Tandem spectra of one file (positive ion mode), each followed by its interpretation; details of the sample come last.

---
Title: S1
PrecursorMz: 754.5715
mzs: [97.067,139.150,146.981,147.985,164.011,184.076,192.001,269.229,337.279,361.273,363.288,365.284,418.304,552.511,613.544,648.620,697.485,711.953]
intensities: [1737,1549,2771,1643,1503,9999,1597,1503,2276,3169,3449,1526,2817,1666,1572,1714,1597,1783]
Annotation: Ranked ion formulas (unconfirmed): C41H82NNaO7P+ (score 0.22, explains 78%). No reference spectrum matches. RT = 501 s

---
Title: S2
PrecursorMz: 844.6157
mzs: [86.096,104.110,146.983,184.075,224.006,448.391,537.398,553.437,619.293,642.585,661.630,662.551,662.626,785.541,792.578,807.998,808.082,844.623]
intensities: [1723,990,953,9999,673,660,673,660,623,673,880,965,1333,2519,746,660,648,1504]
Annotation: Losses from the precursor: C3H9N to 785.541. Small ions: 86.096 C5H12N+. No formula scored well. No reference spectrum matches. RT = 532 s

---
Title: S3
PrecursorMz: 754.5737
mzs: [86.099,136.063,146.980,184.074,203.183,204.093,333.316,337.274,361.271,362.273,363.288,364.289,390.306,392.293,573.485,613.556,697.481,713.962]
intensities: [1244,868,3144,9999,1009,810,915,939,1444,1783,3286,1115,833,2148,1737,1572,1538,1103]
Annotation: Tentative composition C43H81NO7P+. Confidence 0.74. RT = 534 s.
Peak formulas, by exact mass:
- 613.556 C41H73O3+ loss of C2H8NO4P
- 573.485 C37H65O4+ loss of C6H16NO3P
- 363.288 C23H39O3+
- 361.271 C23H37O3+
- 337.274 C21H37O3+
- 333.316 C23H41O+
- 184.074 C5H15NO4P+

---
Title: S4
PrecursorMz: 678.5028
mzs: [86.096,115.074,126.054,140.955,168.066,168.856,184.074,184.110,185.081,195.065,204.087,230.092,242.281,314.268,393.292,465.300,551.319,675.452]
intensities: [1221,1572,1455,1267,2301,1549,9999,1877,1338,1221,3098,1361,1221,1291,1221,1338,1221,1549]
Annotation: Tentatively the lipid PC 28:0 (C36H72NO8P, [M+H]+). A better scan would help confirm this. Confidence 0.67. RT = 540 s.
Peak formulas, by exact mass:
- 465.300 C23H46O7P+
- 314.268 C18H36NO3+
- 230.092 C10H17NO3P+
- 204.087 C8H14NO5+
- 195.065 C10H11O4+
- 185.081 C9H13O4+
- 184.110 C6H19NO3P+
- 184.074 C5H15NO4P+
- 168.066 C8H10NO3+
- 126.054 C6H8NO2+
- 115.074 C6H11O2+
- 86.096 C5H12N+

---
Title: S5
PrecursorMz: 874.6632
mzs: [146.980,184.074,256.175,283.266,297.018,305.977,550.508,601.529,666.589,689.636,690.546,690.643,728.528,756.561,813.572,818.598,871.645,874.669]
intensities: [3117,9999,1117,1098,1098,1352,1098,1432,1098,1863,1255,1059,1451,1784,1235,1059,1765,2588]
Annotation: Losses from the precursor: C4H8 to 818.598. No formula scored well. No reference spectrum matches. RT = 560 s

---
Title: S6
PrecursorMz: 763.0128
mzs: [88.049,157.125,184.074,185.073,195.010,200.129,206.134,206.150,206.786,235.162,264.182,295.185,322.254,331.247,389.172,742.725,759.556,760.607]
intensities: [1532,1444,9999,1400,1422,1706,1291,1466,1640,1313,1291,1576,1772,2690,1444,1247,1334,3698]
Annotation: No formula scored well. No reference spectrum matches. RT = 661 s

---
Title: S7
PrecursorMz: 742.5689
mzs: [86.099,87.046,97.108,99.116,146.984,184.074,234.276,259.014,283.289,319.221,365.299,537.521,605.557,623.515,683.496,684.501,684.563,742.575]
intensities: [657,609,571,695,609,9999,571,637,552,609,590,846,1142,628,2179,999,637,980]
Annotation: Tentatively the lipid PC O-34:3 (C42H80NO7P, [M+H]+). A better scan would help confirm this. Confidence 0.68. RT = 707 s.
Peak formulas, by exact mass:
- 742.575 C42H81NO7P+ precursor
- 683.496 C39H72O7P+ loss of C3H9N
- 623.515 C38H72O4P+ loss of C4H9NO3
- 537.521 C35H69O3+
- 184.074 C5H15NO4P+
- 146.984 C4H4O4P+
- 99.116 C7H15+

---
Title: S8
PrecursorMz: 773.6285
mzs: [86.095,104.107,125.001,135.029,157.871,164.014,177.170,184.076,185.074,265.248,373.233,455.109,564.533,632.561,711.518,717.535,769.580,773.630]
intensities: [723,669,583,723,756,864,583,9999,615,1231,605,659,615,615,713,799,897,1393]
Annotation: Small ions: 104.107 C5H14NO+, 86.095 C5H12N+. No formula scored well. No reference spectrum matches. RT = 738 s

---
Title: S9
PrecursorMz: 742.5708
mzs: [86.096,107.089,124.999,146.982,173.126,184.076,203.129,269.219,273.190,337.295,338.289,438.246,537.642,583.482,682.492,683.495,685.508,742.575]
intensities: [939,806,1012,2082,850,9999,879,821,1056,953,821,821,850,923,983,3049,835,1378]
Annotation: Tentative composition C40H82NNaO7P+. Another ion of the same compound would help confirm this. Confidence 0.77. RT = 771 s.
Peak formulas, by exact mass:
- 742.575 C40H82NNaO7P+ precursor
- 683.495 C37H73NaO7P+ loss of C3H9N
- 203.129 C10H19O4+
- 184.076 C12H10NO+
- 146.982 C2H5NaO4P+
- 86.096 C5H12N+

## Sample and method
MS platform: maXis
Study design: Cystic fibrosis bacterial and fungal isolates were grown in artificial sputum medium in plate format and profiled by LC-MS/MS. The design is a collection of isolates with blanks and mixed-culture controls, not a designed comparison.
Sample: run type: blank
Dataset: CF Strains ASM Media
Keywords: Cystic Fibrosis, isolates, pathogen
